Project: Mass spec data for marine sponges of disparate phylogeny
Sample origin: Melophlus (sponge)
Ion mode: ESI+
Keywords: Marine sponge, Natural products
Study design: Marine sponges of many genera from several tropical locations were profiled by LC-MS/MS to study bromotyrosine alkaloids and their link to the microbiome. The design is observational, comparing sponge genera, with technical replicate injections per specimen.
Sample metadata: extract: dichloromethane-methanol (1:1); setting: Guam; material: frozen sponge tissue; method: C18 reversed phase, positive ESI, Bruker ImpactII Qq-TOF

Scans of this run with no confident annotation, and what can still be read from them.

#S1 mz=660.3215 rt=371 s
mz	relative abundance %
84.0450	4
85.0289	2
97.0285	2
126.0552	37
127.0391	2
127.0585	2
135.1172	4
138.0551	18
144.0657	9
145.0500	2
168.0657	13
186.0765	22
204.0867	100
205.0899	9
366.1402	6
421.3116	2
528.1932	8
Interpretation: By mass alone: 168.0657 C8H10NO3+, 144.0657 C6H10NO3+, 138.0551 C7H8NO2+, 126.0552 C6H8NO2+. No confident formula. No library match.

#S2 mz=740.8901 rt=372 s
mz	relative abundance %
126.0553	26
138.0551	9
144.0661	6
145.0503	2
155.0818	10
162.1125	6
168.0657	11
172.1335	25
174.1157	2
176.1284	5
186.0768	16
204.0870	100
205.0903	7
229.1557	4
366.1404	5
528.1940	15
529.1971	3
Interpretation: By mass alone: 172.1335 C9H18NO2+, 168.0657 C8H10NO3+, 162.1125 C7H16NO3+, 144.0661 C6H10NO3+, 138.0551 C7H8NO2+, 126.0553 C6H8NO2+. No confident formula. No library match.

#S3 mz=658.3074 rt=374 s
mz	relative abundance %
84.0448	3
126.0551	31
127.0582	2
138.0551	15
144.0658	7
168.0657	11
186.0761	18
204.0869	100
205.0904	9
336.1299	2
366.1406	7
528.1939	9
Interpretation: By mass alone: 168.0657 C8H10NO3+, 144.0658 C6H10NO3+, 138.0551 C7H8NO2+, 126.0551 C6H8NO2+. No confident formula. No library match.

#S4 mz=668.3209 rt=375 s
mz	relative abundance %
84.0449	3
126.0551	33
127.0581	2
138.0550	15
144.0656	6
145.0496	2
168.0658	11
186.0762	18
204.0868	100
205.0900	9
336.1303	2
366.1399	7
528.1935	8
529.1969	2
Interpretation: By mass alone: 168.0658 C8H10NO3+, 144.0656 C6H10NO3+, 138.0550 C7H8NO2+, 126.0551 C6H8NO2+. No confident formula. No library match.

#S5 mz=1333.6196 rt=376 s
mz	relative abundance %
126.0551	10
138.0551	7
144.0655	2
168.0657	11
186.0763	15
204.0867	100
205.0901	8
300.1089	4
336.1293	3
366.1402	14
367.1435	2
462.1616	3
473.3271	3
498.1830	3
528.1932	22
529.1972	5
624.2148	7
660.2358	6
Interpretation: By mass alone: 168.0657 C8H10NO3+, 138.0551 C7H8NO2+, 126.0551 C6H8NO2+. No confident formula. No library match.

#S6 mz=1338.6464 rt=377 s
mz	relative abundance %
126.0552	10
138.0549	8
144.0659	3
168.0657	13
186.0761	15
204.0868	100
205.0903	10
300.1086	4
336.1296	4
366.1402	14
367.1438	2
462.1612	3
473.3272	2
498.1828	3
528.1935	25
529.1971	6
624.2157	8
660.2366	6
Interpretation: By mass alone: 168.0657 C8H10NO3+, 126.0552 C6H8NO2+. No confident formula. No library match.

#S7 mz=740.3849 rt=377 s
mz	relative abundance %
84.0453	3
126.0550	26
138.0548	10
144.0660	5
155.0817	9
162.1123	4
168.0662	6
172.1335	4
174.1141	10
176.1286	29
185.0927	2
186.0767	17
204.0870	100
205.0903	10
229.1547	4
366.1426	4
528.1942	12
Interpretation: Likely formula C37H57NO14 ([M+H]+, ion C37H58NO14+).
Peak assignments: 126.0550 = C6H8NO2+; 138.0548 = C7H8NO2+; 144.0660 = C6H10NO3+; 162.1123 = C7H16NO3+; 168.0662 = C8H10NO3+; 172.1335 = C9H18NO2+; 176.1286 = C8H18NO3+; 186.0767 = C8H12NO4+; 204.0870 = C8H14NO5+

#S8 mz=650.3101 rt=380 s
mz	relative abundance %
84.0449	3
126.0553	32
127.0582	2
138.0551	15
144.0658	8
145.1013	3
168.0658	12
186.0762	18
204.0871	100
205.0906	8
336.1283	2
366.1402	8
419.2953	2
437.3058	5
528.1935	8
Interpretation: By mass alone: 168.0658 C8H10NO3+, 144.0658 C6H10NO3+, 138.0551 C7H8NO2+, 126.0553 C6H8NO2+. No confident formula. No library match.

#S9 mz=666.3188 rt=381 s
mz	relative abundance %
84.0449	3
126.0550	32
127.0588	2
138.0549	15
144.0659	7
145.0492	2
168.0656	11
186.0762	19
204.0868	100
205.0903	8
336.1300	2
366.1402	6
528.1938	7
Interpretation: By mass alone: 168.0656 C8H10NO3+, 144.0659 C6H10NO3+, 126.0550 C6H8NO2+. No confident formula. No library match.

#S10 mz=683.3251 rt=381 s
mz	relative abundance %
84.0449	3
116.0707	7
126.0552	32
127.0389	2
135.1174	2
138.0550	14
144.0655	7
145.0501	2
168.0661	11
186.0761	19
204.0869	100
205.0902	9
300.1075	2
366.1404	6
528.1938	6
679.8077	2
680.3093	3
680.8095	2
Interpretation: By mass alone: 168.0661 C8H10NO3+, 144.0655 C6H10NO3+, 138.0550 C7H8NO2+, 126.0552 C6H8NO2+, 116.0707 C5H10NO2+. No confident formula. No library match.

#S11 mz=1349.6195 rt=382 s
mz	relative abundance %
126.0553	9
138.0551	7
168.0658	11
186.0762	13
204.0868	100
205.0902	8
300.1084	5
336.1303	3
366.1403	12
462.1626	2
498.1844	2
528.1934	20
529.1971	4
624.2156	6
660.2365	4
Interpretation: By mass alone: 168.0658 C8H10NO3+, 138.0551 C7H8NO2+, 126.0553 C6H8NO2+. No confident formula. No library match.

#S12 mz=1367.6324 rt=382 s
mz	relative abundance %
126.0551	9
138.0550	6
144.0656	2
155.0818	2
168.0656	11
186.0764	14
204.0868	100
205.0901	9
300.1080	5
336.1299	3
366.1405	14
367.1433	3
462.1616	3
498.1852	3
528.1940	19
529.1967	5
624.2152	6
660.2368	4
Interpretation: By mass alone: 168.0656 C8H10NO3+, 126.0551 C6H8NO2+. No confident formula. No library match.

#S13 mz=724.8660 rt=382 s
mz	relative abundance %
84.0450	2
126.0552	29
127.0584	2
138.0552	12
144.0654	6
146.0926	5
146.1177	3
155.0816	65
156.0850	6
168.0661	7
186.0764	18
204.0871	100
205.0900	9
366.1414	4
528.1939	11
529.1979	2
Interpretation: By mass alone: 168.0661 C8H10NO3+, 144.0654 C6H10NO3+, 138.0552 C7H8NO2+, 126.0552 C6H8NO2+. No confident formula. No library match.

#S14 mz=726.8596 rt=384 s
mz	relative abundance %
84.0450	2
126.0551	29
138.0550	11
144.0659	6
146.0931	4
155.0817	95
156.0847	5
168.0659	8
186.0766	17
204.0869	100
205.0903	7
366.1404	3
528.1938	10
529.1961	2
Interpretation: By mass alone: 168.0659 C8H10NO3+, 144.0659 C6H10NO3+, 138.0550 C7H8NO2+, 126.0551 C6H8NO2+. No confident formula. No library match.

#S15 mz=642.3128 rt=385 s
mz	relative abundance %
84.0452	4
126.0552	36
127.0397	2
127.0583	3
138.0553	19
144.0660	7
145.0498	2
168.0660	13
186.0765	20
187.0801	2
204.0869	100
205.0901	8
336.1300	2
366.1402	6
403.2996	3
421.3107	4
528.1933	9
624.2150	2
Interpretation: By mass alone: 168.0660 C8H10NO3+, 144.0660 C6H10NO3+, 138.0553 C7H8NO2+, 126.0552 C6H8NO2+. No confident formula. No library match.

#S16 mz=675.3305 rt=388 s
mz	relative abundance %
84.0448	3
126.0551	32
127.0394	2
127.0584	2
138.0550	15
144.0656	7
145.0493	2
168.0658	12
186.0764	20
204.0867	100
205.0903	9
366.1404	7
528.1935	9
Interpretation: By mass alone: 168.0658 C8H10NO3+, 144.0656 C6H10NO3+, 126.0551 C6H8NO2+. No confident formula. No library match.

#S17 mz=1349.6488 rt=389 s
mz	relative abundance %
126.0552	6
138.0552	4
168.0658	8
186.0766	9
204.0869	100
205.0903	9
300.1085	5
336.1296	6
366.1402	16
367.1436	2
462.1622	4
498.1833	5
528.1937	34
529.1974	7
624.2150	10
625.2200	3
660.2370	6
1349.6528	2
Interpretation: By mass alone: 168.0658 C8H10NO3+, 126.0552 C6H8NO2+. No confident formula. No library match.

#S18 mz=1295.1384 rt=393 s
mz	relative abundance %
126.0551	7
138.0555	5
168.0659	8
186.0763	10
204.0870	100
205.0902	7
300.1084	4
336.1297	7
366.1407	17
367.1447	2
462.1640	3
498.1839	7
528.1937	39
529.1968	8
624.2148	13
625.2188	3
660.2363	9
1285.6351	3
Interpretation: By mass alone: 168.0659 C8H10NO3+, 138.0555 C7H8NO2+, 126.0551 C6H8NO2+. No confident formula. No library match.

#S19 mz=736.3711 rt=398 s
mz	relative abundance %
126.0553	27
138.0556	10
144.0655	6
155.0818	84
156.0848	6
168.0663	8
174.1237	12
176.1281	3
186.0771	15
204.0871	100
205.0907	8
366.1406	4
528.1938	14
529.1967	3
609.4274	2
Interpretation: By mass alone: 168.0663 C8H10NO3+, 144.0655 C6H10NO3+, 138.0556 C7H8NO2+, 126.0553 C6H8NO2+. No confident formula. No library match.

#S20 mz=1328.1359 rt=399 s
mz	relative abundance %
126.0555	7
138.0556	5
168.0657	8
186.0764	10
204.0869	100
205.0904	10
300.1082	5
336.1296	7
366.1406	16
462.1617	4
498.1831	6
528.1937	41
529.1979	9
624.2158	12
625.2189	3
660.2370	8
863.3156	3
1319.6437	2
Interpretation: By mass alone: 168.0657 C8H10NO3+, 126.0555 C6H8NO2+. No confident formula. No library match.

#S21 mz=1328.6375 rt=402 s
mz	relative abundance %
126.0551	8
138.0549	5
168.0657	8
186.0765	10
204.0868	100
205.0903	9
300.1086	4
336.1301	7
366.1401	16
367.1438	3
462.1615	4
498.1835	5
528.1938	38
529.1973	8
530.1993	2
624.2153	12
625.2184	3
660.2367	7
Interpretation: By mass alone: 168.0657 C8H10NO3+, 126.0551 C6H8NO2+. No confident formula. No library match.

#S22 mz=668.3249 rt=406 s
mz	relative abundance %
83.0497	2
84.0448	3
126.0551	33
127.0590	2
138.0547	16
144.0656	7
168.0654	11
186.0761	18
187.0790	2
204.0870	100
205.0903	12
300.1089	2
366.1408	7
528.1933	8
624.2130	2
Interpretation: By mass alone: 144.0656 C6H10NO3+, 126.0551 C6H8NO2+. No confident formula. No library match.

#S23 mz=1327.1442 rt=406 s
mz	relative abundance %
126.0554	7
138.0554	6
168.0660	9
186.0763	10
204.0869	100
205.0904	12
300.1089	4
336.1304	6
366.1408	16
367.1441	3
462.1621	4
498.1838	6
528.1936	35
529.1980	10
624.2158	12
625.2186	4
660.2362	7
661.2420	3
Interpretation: By mass alone: 168.0660 C8H10NO3+, 138.0554 C7H8NO2+, 126.0554 C6H8NO2+. No confident formula. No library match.

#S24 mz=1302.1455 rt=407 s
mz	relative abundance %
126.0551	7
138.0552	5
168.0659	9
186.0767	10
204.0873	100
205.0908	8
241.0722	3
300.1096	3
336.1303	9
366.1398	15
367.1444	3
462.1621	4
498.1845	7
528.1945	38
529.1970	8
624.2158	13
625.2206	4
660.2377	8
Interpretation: By mass alone: 168.0659 C8H10NO3+, 126.0551 C6H8NO2+. No confident formula. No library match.

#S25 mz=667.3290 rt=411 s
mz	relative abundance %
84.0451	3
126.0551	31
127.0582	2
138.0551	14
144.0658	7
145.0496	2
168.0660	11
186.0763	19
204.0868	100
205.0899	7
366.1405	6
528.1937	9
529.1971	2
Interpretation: By mass alone: 168.0660 C8H10NO3+, 144.0658 C6H10NO3+, 138.0551 C7H8NO2+, 126.0551 C6H8NO2+. No confident formula. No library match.
